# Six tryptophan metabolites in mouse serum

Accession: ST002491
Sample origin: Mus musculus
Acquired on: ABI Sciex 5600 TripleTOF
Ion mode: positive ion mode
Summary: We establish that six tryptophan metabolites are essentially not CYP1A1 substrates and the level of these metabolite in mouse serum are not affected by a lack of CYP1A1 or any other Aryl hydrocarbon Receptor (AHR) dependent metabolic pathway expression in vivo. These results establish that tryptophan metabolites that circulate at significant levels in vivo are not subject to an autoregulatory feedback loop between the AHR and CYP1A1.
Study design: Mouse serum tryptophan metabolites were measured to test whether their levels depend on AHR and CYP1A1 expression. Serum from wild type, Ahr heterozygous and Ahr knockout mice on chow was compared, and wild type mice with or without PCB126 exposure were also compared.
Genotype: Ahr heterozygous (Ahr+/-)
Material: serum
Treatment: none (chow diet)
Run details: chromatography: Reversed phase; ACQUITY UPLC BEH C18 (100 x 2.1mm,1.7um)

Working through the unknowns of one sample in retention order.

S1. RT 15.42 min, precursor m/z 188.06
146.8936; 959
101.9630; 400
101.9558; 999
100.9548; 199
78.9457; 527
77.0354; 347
Likely inorganic or metal-containing ion. A better scan would help confirm this.

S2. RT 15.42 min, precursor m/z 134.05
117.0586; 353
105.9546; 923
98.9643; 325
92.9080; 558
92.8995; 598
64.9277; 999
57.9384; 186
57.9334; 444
Likely inorganic or metal-containing ion.

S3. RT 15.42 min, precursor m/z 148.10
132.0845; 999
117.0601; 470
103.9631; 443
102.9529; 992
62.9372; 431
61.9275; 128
Likely inorganic or metal-containing ion. A better scan would help confirm this.

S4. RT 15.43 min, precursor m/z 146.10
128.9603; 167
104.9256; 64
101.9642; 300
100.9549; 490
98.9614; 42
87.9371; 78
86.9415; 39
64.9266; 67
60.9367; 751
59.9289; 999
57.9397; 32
Likely inorganic or metal-containing ion.

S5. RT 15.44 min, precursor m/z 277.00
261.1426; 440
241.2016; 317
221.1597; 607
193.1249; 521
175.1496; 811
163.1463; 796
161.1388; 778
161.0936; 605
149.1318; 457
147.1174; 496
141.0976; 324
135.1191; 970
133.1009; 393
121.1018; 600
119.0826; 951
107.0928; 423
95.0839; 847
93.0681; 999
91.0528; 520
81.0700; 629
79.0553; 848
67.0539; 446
By mass alone: 67.0539 C5H7+. Formula: undetermined. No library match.

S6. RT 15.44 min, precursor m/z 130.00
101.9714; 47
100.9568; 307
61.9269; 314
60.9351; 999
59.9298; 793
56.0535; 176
Likely inorganic or metal-containing ion.

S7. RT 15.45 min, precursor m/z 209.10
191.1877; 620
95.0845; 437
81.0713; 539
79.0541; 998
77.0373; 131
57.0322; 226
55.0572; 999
Likely inorganic or metal-containing ion. A better scan would help confirm this.

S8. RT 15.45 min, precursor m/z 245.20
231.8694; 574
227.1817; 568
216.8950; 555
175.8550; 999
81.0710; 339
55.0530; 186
Likely inorganic or metal-containing ion. A better scan would help confirm this.

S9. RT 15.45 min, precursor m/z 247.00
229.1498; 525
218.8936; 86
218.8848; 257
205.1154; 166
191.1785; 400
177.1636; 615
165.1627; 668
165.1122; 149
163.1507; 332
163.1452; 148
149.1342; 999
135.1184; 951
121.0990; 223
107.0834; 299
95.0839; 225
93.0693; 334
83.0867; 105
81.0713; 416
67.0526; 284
Likely inorganic or metal-containing ion. A better scan would help confirm this.

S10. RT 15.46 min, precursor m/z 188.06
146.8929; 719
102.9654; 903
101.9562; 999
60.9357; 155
Likely inorganic or metal-containing ion. A better scan would help confirm this.

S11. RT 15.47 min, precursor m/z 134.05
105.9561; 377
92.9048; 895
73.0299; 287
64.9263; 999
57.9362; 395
Likely inorganic or metal-containing ion.

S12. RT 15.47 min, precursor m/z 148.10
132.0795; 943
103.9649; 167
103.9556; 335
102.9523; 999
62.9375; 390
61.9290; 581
Likely inorganic or metal-containing ion. A better scan would help confirm this.

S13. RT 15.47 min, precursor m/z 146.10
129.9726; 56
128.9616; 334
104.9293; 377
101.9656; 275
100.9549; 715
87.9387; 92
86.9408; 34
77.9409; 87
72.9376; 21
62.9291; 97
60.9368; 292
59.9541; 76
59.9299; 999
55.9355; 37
Likely inorganic or metal-containing ion.

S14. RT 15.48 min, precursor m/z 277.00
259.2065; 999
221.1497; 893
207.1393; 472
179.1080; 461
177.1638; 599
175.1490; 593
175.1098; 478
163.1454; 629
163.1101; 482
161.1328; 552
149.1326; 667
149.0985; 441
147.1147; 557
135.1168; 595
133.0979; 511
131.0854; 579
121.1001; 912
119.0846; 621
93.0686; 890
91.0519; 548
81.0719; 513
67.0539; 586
By mass alone: 67.0539 C5H7+. Formula: undetermined. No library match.

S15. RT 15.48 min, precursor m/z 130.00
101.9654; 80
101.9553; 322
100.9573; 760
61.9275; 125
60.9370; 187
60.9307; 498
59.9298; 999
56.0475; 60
Likely inorganic or metal-containing ion.
